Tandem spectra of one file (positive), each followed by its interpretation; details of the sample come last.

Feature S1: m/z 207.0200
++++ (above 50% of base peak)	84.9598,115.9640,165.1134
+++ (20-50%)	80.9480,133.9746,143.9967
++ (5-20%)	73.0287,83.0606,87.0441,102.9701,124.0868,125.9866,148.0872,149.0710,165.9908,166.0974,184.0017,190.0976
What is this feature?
Probably not a sample metabolite as such: calcium adduct ion, CaC8H9NO3+. RT 300 s.

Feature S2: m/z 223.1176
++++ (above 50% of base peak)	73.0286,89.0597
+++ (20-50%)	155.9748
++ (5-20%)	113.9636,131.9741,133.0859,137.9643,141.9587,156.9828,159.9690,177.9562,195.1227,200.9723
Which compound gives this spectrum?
Fragments: 195.1227 C8H19O5+, 89.0597 C4H9O2+, 73.0286 C3H5O2+. Tentatively 2-[2-[2-(2-hydroxyethoxy)ethoxy]ethoxy]ethyl formate, O=COCCOCCOCCOCCO (C9H18O6, [M+H]+). RT 300 s.
Structure candidates for C9H18O6 [M+H]+, most likely first: 2-[2-[2-(2-hydroxyethoxy)ethoxy]ethoxy]ethyl formate, O=COCCOCCOCCOCCO, p=0.51; none of these, p=0.49

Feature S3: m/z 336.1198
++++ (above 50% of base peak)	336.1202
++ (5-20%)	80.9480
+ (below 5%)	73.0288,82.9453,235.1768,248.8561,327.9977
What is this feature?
Ion formula C18H19NNaO4+; adduct and structure open. This ion alone may not settle the call. RT 290 s.

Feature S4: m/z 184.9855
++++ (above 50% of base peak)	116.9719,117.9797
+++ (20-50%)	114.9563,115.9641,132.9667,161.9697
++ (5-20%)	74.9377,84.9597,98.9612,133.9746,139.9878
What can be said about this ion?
Likely inorganic or metal-containing ion. RT 298 s.

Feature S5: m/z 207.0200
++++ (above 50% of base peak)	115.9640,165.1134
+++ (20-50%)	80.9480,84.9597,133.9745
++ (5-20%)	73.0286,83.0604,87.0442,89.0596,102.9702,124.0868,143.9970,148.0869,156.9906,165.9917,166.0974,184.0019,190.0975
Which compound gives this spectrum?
Unknown. RT 311 s.

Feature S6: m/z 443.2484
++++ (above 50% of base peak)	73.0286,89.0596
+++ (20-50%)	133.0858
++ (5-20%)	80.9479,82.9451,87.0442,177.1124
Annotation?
Main product ions: 177.1124 C8H17O4+, 89.0596 C4H9O2+, 87.0442 C4H7O2+, 73.0286 C3H5O2+. C19H39O11+; most likely C19H38O11 as [M+H]+. No structure assigned. RT 289 s.
Structure candidates for C19H38O11 [M+H]+, most likely first: O=COCCOCCOCCOCCOCCOCCOCCOCCOCCO (in silico), p=0.17; O=C(O)CCOCCOCCOCCOCCOCCOCCOCCOCCO, p=0.05; none of these, p=0.78

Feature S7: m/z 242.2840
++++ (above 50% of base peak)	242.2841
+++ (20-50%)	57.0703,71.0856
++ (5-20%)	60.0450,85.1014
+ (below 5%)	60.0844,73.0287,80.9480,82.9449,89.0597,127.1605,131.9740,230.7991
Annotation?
Ion formula C16H36N+; adduct and structure open. A better scan would help confirm this. RT 289 s.

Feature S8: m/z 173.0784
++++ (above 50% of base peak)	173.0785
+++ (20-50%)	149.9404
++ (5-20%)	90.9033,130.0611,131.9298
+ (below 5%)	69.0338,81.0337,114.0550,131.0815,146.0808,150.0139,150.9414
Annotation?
Ion formula probably C6H14NaO4+. A better scan would help confirm this. RT 298 s.

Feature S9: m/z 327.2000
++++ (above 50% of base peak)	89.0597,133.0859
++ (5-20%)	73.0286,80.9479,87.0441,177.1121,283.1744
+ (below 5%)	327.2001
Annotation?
Fragment formulas: 283.1744 C12H27O7+, 89.0597 C4H9O2+, 73.0286 C3H5O2+. [M+H]+ of C14H30O8, probably heptaethylene glycol, OCCOCCOCCOCCOCCOCCOCCO. RT 309 s.
Structure candidates for C14H30O8 [M+H]+, most likely first: heptaethylene glycol, OCCOCCOCCOCCOCCOCCOCCO, p=0.74; none of these, p=0.26

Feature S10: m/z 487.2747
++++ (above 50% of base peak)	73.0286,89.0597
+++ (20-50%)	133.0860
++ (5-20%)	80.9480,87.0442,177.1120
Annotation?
Main product ions: 177.1120 C8H17O4+, 89.0597 C4H9O2+, 87.0442 C4H7O2+, 73.0286 C3H5O2+. Ion formula probably C21H43O12+. RT 293 s.
Structure candidates for C21H42O12 [M+H]+, most likely first: O=COCCOCCOCCOCCOCCOCCOCCOCCOCCOCCO (in silico), p=0.14; none of these, p=0.86

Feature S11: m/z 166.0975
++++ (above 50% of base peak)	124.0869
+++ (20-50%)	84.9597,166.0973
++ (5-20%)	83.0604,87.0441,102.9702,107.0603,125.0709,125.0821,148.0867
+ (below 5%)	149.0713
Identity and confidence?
Precursor loses H2O to 148.0867, C2H2O to 124.0869. Assigned ions: 149.0713 C8H9N2O+, 148.0867 C8H10N3+, 125.0709 C6H9N2O+, 124.0869 C6H10N3+, 107.0603 C6H7N2+, 83.0604 C4H7N2+. C8H12N3O+; most likely C8H11N3O as [M+H]+. No structure assigned. RT 307 s.
Structure candidates for C8H11N3O [M+H]+, most likely first: N-(2,4-diaminophenyl)acetamide, CC(=O)Nc1ccc(N)cc1N, p=0.08; CC(=O)Nc1cnc(C)nc1C (in silico), p=0.05; N-(2,5-dimethylpyrimidin-4-yl)acetamide, CC(=O)Nc1nc(C)ncc1C (in silico), p=0.03; none of these, p=0.84

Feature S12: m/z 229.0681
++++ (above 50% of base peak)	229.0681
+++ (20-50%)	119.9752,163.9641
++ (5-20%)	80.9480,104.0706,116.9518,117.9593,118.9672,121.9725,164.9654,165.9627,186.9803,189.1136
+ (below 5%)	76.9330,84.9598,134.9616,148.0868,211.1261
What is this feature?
Low-mass fragments fit 148.0868 C8H10N3+. RT 304 s.

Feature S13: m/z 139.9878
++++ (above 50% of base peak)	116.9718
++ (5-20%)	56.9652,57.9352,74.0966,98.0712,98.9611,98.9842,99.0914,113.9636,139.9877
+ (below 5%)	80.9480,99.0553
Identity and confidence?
Probably not a sample metabolite as such: nickel adduct ion, NiC4H6N2+. RT 302 s.

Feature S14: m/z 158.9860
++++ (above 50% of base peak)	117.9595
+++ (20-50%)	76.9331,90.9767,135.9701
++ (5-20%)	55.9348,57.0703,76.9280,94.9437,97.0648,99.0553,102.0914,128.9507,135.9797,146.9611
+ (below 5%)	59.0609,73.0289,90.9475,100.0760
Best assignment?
Likely inorganic or metal-containing ion. RT 307 s.

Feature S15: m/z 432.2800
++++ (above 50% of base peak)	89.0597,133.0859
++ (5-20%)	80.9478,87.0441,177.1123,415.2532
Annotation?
Precursor loses NH3 to 415.2532. Main product ions: 415.2532 C18H39O10+, 177.1123 C8H17O4+, 89.0597 C4H9O2+, 87.0441 C4H7O2+. [M+NH4]+ of C18H38O10, probably Nonaethylene glycol, OCCOCCOCCOCCOCCOCCOCCOCCOCCO. RT 309 s.
Structure candidates for C18H38O10 [M+NH4]+, most likely first: Nonaethylene glycol, OCCOCCOCCOCCOCCOCCOCCOCCOCCO, p=0.88; none of these, p=0.12

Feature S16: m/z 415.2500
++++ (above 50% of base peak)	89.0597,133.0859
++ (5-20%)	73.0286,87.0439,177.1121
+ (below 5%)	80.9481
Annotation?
Low-mass fragments fit 89.0597 C4H9O2+, 87.0439 C4H7O2+, 73.0286 C3H5O2+. Possible markers: 89.0597 (polyethylene glycol unit). Tentative formulas, best first: C22H39O5S+ (score 0.42, explains 81%). RT 306 s.

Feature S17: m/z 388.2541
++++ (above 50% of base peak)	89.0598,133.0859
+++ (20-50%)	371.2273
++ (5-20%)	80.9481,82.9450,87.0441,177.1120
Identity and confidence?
Precursor loses NH3 to 371.2273. Fragments: 371.2273 C16H35O9+, 177.1120 C8H17O4+, 89.0598 C4H9O2+, 87.0441 C4H7O2+. [M+NH4]+ of C16H34O9, probably Octaethylene glycol, OCCOCCOCCOCCOCCOCCOCCOCCO. RT 299 s.
Structure candidates for C16H34O9 [M+NH4]+, most likely first: Octaethylene glycol, OCCOCCOCCOCCOCCOCCOCCOCCO, p=0.90; none of these, p=0.10

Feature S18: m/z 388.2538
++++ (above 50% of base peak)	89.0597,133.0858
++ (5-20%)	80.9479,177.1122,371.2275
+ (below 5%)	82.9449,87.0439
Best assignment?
Precursor loses NH3 to 371.2275. [M+NH4]+ of C16H34O9, probably Octaethylene glycol, OCCOCCOCCOCCOCCOCCOCCOCCO. RT 310 s.
Structure candidates for C16H34O9 [M+NH4]+, most likely first: Octaethylene glycol, OCCOCCOCCOCCOCCOCCOCCOCCO, p=0.90; none of these, p=0.10

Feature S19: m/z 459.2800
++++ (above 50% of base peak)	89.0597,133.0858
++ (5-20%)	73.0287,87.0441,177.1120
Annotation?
Main product ions: 177.1120 C8H17O4+, 89.0597 C4H9O2+, 73.0287 C3H5O2+. Tentatively decaethylene glycol, OCCOCCOCCOCCOCCOCCOCCOCCOCCOCCO (C20H42O11, [M+H]+). RT 292 s.
Structure candidates for C20H42O11 [M+H]+, most likely first: decaethylene glycol, OCCOCCOCCOCCOCCOCCOCCOCCOCCOCCO, p=0.67; none of these, p=0.33

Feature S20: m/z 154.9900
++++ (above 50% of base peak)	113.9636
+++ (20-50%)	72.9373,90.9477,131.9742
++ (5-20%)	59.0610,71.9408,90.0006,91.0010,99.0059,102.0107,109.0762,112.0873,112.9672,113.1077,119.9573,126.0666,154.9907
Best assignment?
Likely inorganic or metal-containing ion. RT 303 s.

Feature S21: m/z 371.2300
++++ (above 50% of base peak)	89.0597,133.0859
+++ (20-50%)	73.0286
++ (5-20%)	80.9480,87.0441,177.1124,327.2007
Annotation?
Low-mass fragments fit 89.0597 C4H9O2+, 87.0441 C4H7O2+, 73.0286 C3H5O2+. Possible markers: 89.0597 (polyethylene glycol unit). RT 300 s.

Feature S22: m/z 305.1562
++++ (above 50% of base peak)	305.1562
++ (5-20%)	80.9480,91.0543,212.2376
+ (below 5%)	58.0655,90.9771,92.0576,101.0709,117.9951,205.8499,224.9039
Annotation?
Ion formula C12H26NaO7+; adduct and structure open. This ion alone may not settle the call. RT 301 s.

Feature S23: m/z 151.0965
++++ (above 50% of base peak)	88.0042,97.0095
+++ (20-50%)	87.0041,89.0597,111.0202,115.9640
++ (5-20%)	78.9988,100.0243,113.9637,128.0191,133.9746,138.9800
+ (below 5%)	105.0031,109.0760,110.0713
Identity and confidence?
Ion formula C6H15O4+; adduct and structure open. Some main peaks are unassigned, so the spectrum may be mixed. RT 296 s.

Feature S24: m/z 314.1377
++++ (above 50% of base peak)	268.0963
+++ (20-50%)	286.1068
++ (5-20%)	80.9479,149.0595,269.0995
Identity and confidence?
Precursor loses C2H4 to 286.1068, C2H6O to 268.0963. Assigned ions: 286.1068 C16H16NO4+, 268.0963 C16H14NO3+, 149.0595 C9H9O2+. Tentatively Coumarin 314, CCOC(=O)c1cc2cc3c4c(c2oc1=O)CCCN4CCC3 (C18H19NO4, [M+H]+). RT 294 s.
Structure candidates for C18H19NO4 [M+H]+, most likely first: Coumarin 314, CCOC(=O)c1cc2cc3c4c(c2oc1=O)CCCN4CCC3, p=0.55; none of these, p=0.45

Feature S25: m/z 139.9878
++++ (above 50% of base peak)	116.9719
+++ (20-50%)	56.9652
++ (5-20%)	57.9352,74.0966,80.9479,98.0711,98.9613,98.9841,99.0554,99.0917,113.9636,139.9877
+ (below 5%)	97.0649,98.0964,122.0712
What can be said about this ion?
Likely inorganic or metal-containing ion. RT 291 s.

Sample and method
Instrument: Q Exactive
Preparation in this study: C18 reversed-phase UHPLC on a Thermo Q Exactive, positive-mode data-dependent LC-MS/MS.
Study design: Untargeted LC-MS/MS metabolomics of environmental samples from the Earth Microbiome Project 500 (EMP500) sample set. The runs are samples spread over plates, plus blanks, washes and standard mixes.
Sample: run type: standard; material: standard mix; method: C18 reversed-phase UHPLC, Q Exactive, positive mode
Study: EMP 500 Metabolomics
Tags: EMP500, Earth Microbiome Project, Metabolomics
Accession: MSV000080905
